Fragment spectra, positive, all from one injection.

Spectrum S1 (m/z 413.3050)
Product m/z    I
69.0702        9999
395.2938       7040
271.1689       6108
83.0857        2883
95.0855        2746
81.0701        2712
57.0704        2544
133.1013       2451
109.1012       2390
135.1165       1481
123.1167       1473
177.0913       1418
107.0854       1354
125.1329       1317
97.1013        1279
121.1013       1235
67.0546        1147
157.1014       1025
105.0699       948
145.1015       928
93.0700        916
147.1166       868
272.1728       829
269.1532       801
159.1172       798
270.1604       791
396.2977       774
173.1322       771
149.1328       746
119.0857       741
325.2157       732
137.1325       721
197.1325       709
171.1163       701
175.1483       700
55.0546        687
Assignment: Composition C27H41O3+; not identified further. This scan alone may not settle the call. It comes off at 340 s.
Peak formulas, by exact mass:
  55.0546: C4H7+
  57.0704: C4H9+
  67.0546: C5H7+
  69.0702: C5H9+
  81.0701: C6H9+
  83.0857: C6H11+
  93.0700: C7H9+
  95.0855: C7H11+
  97.1013: C7H13+
  105.0699: C8H9+
  107.0854: C8H11+
  109.1012: C8H13+
  119.0857: C9H11+
  123.1167: C9H15+
  125.1329: C9H17+
  135.1165: C10H15+
  137.1325: C10H17+
  149.1328: C11H17+
  157.1014: C12H13+
  171.1163: C13H15+
  173.1322: C13H17+
  175.1483: C13H19+
  177.0913: C11H13O2+
  197.1325: C15H17+
  269.1532: C18H21O2+
  271.1689: C18H23O2+
  325.2157: C22H29O2+
  395.2938: C27H39O2+

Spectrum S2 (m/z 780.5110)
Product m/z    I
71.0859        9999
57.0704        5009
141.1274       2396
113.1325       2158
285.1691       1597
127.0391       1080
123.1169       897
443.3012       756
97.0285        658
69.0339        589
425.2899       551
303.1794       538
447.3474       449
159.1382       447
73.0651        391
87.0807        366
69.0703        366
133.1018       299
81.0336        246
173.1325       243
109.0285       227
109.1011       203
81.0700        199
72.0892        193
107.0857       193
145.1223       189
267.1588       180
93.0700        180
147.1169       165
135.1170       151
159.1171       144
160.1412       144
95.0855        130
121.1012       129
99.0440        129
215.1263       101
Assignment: By mass alone: 141.1274 C9H17O+, 127.0391 C6H7O3+, 123.1169 C9H15+, 113.1325 C8H17+, 97.0285 C5H5O2+, 71.0859 C5H11+, 69.0339 C4H5O+, 57.0704 C4H9+. No confident formula. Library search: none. It comes off at 335 s.

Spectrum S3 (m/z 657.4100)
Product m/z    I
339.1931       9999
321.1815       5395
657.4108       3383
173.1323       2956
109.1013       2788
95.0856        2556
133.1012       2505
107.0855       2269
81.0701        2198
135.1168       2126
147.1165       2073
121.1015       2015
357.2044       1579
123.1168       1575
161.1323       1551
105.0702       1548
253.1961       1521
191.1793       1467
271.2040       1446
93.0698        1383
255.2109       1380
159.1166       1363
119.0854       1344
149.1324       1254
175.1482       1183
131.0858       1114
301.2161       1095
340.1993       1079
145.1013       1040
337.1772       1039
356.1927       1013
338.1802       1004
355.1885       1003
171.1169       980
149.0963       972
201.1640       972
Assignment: Best ion formula, uncertain: C40H58NaO6+. It comes off at 331 s.
Peak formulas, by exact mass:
  81.0701: C6H9+
  93.0698: C7H9+
  95.0856: C7H11+
  105.0702: C8H9+
  107.0855: C8H11+
  109.1013: C8H13+
  119.0854: C9H11+
  123.1168: C9H15+
  135.1168: C10H15+
  149.0963: C10H13O+
  149.1324: C11H17+
  161.1323: C12H17+
  171.1169: C13H15+
  173.1323: C13H17+
  175.1482: C13H19+
  191.1793: C14H23+
  201.1640: C15H21+
  253.1961: C19H25+
  255.2109: C19H27+
  271.2040: C17H28NaO+
  301.2161: C20H29O2+
  321.1815: C20H26NaO2+
  337.1772: C20H26NaO3+
  339.1931: C20H28NaO3+
  355.1885: C20H28NaO4+
  657.4108: precursor
Chance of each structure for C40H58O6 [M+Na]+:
  C=C1CCC2C(C)(C)CCCC2(C)C1CC=C(C=O)CC(=O)OC1OC(=O)C(=CCC2C(=C)CCC3C(C)(C)CCCC23C)C1O: 8%
  C=C1CCC2C(C)(C)CCCC2(C)C1CC=C(CC=O)C(=O)OC1COC(=O)C1=CCC1C(=C)CCC2C(C)(CO)CCCC12C (in silico): 3%
  something else: 89%

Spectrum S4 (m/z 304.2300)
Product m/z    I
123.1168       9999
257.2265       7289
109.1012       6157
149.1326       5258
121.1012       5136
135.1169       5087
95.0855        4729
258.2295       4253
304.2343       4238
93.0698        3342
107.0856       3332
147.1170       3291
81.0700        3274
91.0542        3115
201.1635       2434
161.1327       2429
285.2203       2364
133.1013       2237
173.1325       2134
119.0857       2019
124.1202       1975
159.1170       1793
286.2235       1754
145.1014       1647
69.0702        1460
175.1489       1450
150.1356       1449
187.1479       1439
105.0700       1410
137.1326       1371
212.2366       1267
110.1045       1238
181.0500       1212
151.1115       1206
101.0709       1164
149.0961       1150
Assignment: By mass alone: 101.0709 C4H9N2O+, 95.0855 C7H11+, 93.0698 C7H9+, 91.0542 C7H7+, 81.0700 C6H9+, 69.0702 C5H9+. No confident formula. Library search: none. It comes off at 340 s.

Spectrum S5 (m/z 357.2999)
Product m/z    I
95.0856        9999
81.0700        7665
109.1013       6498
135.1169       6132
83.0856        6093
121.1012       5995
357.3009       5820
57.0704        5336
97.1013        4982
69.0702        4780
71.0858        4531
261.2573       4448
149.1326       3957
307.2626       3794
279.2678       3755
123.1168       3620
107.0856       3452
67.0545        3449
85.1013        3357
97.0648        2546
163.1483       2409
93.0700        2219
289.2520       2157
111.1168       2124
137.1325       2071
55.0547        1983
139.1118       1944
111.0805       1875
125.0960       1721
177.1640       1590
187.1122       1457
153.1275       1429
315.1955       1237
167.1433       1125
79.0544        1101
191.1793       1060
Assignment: Probably MG 18:1, C21H40O4, as [M+H]+. This scan alone may not settle the call. It comes off at 336 s.
Peak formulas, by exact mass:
  55.0547: C4H7+
  57.0704: C4H9+
  67.0545: C5H7+
  69.0702: C5H9+
  71.0858: C5H11+
  79.0544: C6H7+
  81.0700: C6H9+
  83.0856: C6H11+
  85.1013: C6H13+
  93.0700: C7H9+
  95.0856: C7H11+
  97.0648: C6H9O+
  97.1013: C7H13+
  107.0856: C8H11+
  109.1013: C8H13+
  111.0805: C7H11O+
  111.1168: C8H15+
  123.1168: C9H15+
  125.0960: C8H13O+
  135.1169: C10H15+
  137.1325: C10H17+
  139.1118: C9H15O+
  149.1326: C11H17+
  153.1275: C10H17O+
  163.1483: C12H19+
  167.1433: C11H19O+
  177.1640: C13H21+
  191.1793: C14H23+
  261.2573: C19H33+
  279.2678: C19H35O+
  289.2520: C20H33O+
  307.2626: C20H35O2+
  357.3009: precursor

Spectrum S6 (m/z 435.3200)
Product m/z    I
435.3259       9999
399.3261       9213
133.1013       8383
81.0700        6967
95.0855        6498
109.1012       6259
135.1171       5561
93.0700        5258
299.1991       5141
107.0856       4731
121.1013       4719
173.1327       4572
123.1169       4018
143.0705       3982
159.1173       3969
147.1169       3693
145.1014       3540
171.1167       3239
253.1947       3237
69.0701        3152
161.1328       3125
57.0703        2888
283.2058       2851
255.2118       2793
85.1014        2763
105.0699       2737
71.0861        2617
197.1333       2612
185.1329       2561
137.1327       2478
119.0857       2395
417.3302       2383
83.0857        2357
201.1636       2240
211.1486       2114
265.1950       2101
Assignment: By mass alone: 173.1327 C13H17+, 171.1167 C13H15+, 161.1328 C12H17+, 143.0705 C7H11O3+, 137.1327 C10H17+, 135.1171 C10H15+, 123.1169 C9H15+, 119.0857 C9H11+, 109.1012 C8H13+, 107.0856 C8H11+, 105.0699 C8H9+, 95.0855 C7H11+, 93.0700 C7H9+, 85.1014 C6H13+, 83.0857 C6H11+, 81.0700 C6H9+, 71.0861 C5H11+, 69.0701 C5H9+, 57.0703 C4H9+. No confident formula. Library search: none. It comes off at 342 s.

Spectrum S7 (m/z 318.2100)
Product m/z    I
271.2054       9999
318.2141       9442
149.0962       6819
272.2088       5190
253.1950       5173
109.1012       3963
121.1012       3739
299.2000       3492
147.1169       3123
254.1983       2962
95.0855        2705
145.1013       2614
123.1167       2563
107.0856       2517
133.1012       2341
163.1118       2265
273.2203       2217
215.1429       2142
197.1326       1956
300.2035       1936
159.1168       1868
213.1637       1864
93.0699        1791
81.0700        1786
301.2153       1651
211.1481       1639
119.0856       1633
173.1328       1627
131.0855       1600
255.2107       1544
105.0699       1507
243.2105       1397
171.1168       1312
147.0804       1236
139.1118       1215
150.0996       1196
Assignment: By mass alone: 123.1167 C9H15+, 109.1012 C8H13+, 107.0856 C8H11+, 105.0699 C8H9+, 95.0855 C7H11+, 93.0699 C7H9+, 81.0700 C6H9+. No confident formula. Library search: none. It comes off at 336 s.

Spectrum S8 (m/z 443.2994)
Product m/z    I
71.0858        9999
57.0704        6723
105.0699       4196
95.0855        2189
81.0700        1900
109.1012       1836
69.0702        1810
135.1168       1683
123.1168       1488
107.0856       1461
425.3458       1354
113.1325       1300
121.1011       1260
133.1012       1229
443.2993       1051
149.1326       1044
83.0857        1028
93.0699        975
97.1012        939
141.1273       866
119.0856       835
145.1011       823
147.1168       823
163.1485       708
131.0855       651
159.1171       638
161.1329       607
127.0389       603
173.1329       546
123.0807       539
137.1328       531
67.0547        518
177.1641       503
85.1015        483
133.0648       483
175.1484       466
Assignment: Ranked ion formulas (unconfirmed): C24H43O7+, score 0.66. Top candidate: [M+H]+ of C24H42O7. Under C24H43O7+: fragment formulas: 177.1641 C13H21+, 175.1484 C13H19+, 173.1329 C13H17+, 163.1485 C12H19+, 161.1329 C12H17+, 149.1326 C11H17+, 141.1273 C9H17O+, 137.1328 C10H17+, 135.1168 C10H15+, 133.0648 C9H9O+, 127.0389 C6H7O3+, 123.1168 C9H15+, 123.0807 C8H11O+, 119.0856 C9H11+, 113.1325 C8H17+, 109.1012 C8H13+, 107.0856 C8H11+, 105.0699 C8H9+, 97.1012 C7H13+, 95.0855 C7H11+, 93.0699 C7H9+, 85.1015 C6H13+, 83.0857 C6H11+, 81.0700 C6H9+, 71.0858 C5H11+, 69.0702 C5H9+, 67.0547 C5H7+, 57.0704 C4H9+. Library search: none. It comes off at 335 s.

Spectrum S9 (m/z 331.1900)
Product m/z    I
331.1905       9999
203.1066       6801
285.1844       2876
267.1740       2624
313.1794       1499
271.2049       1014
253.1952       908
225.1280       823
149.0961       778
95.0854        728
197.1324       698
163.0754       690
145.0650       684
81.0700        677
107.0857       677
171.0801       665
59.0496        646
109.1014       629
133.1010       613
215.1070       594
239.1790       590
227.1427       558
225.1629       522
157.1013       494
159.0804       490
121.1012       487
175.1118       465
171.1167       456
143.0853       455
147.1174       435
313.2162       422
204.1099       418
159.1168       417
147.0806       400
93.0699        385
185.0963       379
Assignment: Composition C20H27O4+; not identified further. This scan alone may not settle the call. It comes off at 325 s.
Peak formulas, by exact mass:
  59.0496: C3H7O+
  81.0700: C6H9+
  93.0699: C7H9+
  95.0854: C7H11+
  107.0857: C8H11+
  109.1014: C8H13+
  143.0853: C11H11+
  145.0650: C10H9O+
  147.0806: C10H11O+
  149.0961: C10H13O+
  157.1013: C12H13+
  159.0804: C11H11O+
  163.0754: C10H11O2+
  171.0801: C12H11O+
  171.1167: C13H15+
  175.1118: C12H15O+
  185.0963: C13H13O+
  197.1324: C15H17+
  203.1066: C13H15O2+
  215.1070: C14H15O2+
  225.1280: C16H17O+
  225.1629: C17H21+
  227.1427: C16H19O+
  239.1790: C18H23+
  253.1952: C19H25+
  267.1740: C19H23O+
  285.1844: C19H25O2+
  313.1794: C20H25O3+
  331.1905: precursor

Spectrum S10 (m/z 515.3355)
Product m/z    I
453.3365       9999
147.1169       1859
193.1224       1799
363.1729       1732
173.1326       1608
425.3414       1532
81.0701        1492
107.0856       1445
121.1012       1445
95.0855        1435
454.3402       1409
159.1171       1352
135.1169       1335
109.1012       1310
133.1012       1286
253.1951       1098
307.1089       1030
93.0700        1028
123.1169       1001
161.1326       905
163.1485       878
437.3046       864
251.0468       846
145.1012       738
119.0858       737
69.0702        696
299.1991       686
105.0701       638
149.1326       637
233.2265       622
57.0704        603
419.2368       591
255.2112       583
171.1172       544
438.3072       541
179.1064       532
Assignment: By mass alone: 173.1326 C13H17+, 171.1172 C13H15+, 163.1485 C12H19+, 161.1326 C12H17+, 149.1326 C11H17+, 135.1169 C10H15+, 123.1169 C9H15+, 119.0858 C9H11+, 109.1012 C8H13+, 107.0856 C8H11+, 105.0701 C8H9+, 95.0855 C7H11+, 93.0700 C7H9+, 81.0701 C6H9+, 69.0702 C5H9+, 57.0704 C4H9+. Ranked ion formulas (unconfirmed): C31H47O6+, score 0.45. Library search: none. It comes off at 328 s.

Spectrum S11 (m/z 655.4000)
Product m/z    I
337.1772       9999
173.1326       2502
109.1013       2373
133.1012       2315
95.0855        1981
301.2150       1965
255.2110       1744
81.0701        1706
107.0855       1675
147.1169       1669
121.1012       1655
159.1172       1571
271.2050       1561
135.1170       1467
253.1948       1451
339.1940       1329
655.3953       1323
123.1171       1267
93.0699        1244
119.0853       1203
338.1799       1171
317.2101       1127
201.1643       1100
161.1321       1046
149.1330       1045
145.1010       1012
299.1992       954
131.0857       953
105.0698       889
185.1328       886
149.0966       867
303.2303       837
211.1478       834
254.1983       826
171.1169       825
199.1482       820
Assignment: Best ion formula, uncertain: C40H56NaO6+. This scan alone may not settle the call. It comes off at 335 s.
Peak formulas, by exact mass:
  81.0701: C6H9+
  93.0699: C7H9+
  95.0855: C7H11+
  105.0698: C8H9+
  107.0855: C8H11+
  109.1013: C8H13+
  119.0853: C9H11+
  123.1171: C9H15+
  135.1170: C10H15+
  149.0966: C10H13O+
  149.1330: C11H17+
  161.1321: C12H17+
  171.1169: C13H15+
  173.1326: C13H17+
  185.1328: C14H17+
  199.1482: C15H19+
  201.1643: C15H21+
  211.1478: C16H19+
  253.1948: C19H25+
  255.2110: C19H27+
  271.2050: C19H27O+
  303.2303: C18H32NaO2+
  337.1772: C20H26NaO3+
  655.3953: precursor

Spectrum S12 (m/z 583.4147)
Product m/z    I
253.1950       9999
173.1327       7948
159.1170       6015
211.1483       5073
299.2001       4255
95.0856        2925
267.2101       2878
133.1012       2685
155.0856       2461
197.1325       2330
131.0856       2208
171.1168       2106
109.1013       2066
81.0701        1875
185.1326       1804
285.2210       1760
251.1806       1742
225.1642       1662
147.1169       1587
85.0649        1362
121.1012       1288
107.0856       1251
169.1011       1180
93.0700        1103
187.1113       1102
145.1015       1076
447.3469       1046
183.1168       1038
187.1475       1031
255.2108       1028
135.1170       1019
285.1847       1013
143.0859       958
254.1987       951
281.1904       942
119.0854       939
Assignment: Ranked ion formulas (unconfirmed): C40H55O3+, score 0.79. Top candidate: [M+H]+ of C40H54O3. Under C40H55O3+: fragments: 299.2001 C20H27O2+, 285.2210 C20H29O+, 285.1847 C19H25O2+, 281.1904 C20H25O+, 267.2101 C20H27+, 255.2108 C19H27+, 253.1950 C19H25+, 251.1806 C19H23+, 225.1642 C17H21+, 211.1483 C16H19+, 197.1325 C15H17+, 187.1475 C14H19+, 187.1113 C13H15O+, 185.1326 C14H17+, 183.1168 C14H15+, 173.1327 C13H17+, 171.1168 C13H15+, 169.1011 C13H13+, 155.0856 C12H11+, 143.0859 C11H11+, 135.1170 C10H15+, 119.0854 C9H11+, 109.1013 C8H13+, 107.0856 C8H11+, 95.0856 C7H11+, 93.0700 C7H9+, 85.0649 C5H9O+, 81.0701 C6H9+. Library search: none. It comes off at 327 s.

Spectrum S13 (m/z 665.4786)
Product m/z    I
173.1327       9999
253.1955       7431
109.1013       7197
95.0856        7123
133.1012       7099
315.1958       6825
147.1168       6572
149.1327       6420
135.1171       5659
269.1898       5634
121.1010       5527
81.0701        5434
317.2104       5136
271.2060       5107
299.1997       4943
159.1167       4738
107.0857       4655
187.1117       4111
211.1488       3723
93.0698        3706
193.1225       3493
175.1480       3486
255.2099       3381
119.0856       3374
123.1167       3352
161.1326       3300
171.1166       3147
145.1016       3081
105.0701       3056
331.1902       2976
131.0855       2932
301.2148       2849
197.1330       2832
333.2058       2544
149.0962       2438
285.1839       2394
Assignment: By mass alone: 173.1327 C13H17+, 171.1166 C13H15+, 161.1326 C12H17+, 149.1327 C11H17+, 149.0962 C10H13O+, 135.1171 C10H15+, 123.1167 C9H15+, 119.0856 C9H11+, 109.1013 C8H13+, 107.0857 C8H11+, 105.0701 C8H9+, 95.0856 C7H11+, 93.0698 C7H9+, 81.0701 C6H9+. Ranked ion formulas (unconfirmed): C42H65O6+, score 0.43. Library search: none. It comes off at 335 s.

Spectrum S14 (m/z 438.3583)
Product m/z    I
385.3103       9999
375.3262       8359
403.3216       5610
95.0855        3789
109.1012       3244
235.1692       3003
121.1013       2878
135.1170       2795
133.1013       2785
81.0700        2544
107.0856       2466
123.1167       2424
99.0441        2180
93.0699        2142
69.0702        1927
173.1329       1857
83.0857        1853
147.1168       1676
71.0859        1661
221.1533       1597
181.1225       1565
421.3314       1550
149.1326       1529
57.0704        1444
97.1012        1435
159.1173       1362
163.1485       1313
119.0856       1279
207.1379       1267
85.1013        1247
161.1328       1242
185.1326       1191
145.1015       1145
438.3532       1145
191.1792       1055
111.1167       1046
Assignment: Composition C26H48NO4+; not identified further. This scan alone may not settle the call. It comes off at 333 s.
Peak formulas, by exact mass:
  57.0704: C4H9+
  69.0702: C5H9+
  71.0859: C5H11+
  81.0700: C6H9+
  83.0857: C6H11+
  85.1013: C6H13+
  93.0699: C7H9+
  95.0855: C7H11+
  97.1012: C7H13+
  99.0441: C5H7O2+
  107.0856: C8H11+
  109.1012: C8H13+
  111.1167: C8H15+
  119.0856: C9H11+
  123.1167: C9H15+
  135.1170: C10H15+
  149.1326: C11H17+
  161.1328: C12H17+
  163.1485: C12H19+
  173.1329: C13H17+
  181.1225: C11H17O2+
  185.1326: C14H17+
  191.1792: C14H23+
  207.1379: C13H19O2+
  221.1533: C14H21O2+
  235.1692: C15H23O2+
  375.3262: C25H43O2+
  385.3103: C26H41O2+
  403.3216: C26H43O3+
  421.3314: C26H45O4+
  438.3532: precursor

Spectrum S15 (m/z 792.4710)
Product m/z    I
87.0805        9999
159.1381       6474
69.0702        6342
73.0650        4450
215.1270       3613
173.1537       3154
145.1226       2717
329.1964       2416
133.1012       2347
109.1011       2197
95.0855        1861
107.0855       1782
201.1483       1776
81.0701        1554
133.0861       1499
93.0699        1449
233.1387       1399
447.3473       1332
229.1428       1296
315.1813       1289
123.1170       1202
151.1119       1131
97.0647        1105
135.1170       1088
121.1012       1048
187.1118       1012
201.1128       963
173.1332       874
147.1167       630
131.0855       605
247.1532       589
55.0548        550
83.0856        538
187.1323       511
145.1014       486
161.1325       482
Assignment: By mass alone: 173.1332 C13H17+, 159.1381 C9H19O2+, 151.1119 C10H15O+, 145.1226 C8H17O2+, 135.1170 C10H15+, 123.1170 C9H15+, 109.1011 C8H13+, 107.0855 C8H11+, 95.0855 C7H11+, 93.0699 C7H9+, 87.0805 C5H11O+, 83.0856 C6H11+, 81.0701 C6H9+, 73.0650 C4H9O+, 69.0702 C5H9+, 55.0548 C4H7+. No confident formula. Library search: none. It comes off at 342 s.

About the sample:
Source given for the study: environmental samples
Instrument: Q Exactive
Preparation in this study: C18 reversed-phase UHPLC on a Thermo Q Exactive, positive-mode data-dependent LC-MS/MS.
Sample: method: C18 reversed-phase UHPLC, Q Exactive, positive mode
Dataset: EMP 500 Metabolomics
